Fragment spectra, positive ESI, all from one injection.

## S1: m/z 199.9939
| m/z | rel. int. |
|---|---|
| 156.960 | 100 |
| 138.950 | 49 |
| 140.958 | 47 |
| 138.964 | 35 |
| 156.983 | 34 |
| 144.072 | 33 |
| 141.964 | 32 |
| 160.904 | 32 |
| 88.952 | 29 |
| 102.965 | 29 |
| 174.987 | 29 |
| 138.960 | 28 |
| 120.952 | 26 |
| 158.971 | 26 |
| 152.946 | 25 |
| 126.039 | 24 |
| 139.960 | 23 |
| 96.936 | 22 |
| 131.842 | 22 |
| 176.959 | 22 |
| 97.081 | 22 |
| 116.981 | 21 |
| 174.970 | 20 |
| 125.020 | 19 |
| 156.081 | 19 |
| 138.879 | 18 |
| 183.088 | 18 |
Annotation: Reads as inorganic or metal-containing ion. Retention time: 4.3 min.

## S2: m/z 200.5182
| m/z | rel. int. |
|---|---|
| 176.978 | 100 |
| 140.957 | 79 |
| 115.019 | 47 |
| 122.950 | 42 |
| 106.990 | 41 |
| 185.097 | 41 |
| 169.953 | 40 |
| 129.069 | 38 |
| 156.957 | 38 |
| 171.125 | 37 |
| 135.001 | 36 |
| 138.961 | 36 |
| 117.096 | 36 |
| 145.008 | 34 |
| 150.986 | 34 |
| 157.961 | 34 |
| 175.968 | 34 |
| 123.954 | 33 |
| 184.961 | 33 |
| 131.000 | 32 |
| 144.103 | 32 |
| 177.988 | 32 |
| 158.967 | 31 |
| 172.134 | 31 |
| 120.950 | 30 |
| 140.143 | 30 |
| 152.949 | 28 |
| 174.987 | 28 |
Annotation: Reads as inorganic or metal-containing ion. Retention time: 4.4 min.

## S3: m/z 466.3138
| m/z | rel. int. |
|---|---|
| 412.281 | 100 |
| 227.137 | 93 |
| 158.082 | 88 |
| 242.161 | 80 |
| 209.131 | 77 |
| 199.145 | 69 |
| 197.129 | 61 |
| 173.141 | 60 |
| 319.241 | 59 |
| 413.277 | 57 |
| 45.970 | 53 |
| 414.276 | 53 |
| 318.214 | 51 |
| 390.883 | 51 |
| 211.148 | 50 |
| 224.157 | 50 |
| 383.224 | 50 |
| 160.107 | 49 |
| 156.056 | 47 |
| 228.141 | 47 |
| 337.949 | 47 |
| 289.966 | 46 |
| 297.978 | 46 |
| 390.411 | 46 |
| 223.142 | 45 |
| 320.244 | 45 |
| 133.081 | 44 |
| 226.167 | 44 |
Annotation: Best ion formula, uncertain: C26H44NO6+. Some main peaks are unassigned, so the spectrum may be mixed. Retention time: 4.4 min.

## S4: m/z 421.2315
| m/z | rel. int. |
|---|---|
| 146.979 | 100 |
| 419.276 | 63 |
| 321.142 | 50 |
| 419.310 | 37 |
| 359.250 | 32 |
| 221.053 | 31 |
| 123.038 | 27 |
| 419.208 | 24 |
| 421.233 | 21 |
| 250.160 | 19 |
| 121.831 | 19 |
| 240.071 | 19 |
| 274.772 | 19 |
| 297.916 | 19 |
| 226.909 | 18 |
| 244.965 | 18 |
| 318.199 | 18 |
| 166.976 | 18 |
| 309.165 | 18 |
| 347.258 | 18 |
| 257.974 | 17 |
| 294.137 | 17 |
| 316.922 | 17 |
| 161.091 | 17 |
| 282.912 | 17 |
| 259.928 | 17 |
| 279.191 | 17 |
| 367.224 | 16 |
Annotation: Best ion formula, uncertain: C18H39NaO7P+. Some main peaks are unassigned, so the spectrum may be mixed. Retention time: 6.8 min.

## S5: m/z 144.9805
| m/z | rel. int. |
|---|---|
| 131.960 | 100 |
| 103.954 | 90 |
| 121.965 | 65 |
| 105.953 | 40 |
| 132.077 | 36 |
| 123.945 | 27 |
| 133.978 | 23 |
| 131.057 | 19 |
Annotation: Reads as inorganic or metal-containing ion. Retention time: 11.0 min.

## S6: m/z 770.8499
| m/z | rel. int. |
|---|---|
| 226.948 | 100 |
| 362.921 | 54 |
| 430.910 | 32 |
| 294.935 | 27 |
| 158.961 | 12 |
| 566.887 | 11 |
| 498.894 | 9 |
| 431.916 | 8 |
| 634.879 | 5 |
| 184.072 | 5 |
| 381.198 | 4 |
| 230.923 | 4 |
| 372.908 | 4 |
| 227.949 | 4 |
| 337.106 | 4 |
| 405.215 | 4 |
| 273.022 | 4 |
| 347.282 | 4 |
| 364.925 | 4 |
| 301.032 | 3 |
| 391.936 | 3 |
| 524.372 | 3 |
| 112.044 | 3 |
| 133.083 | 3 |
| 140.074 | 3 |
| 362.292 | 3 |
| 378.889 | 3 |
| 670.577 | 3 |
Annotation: Likely salt cluster ion: C11H7O18F6Na10+. Retention time: 13.2 min.

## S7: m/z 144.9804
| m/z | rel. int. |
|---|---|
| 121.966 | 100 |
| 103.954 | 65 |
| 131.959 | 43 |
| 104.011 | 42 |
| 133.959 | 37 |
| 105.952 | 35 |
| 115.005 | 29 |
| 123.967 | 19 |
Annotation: Reads as inorganic or metal-containing ion. Retention time: 13.3 min.

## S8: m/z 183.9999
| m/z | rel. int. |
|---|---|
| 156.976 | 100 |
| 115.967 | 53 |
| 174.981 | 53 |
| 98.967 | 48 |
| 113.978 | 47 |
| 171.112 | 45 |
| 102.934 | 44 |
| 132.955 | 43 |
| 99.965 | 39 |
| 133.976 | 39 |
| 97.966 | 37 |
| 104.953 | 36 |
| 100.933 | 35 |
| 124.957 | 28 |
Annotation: Reads as inorganic or metal-containing ion. Retention time: 13.6 min.

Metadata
Acquired on: maXis
Study design: Samples are filtrations and scrapes of organisms colonizing an autonomous reef monitoring structure (ARMS) plate from an Indonesian coral reef.
Setting: coral reef ARMS plate
Material: filtrate of organisms from ARMS plate
Study: Indonesian Coral Reef ARMS
Tags: SILAC, Yeast
Repository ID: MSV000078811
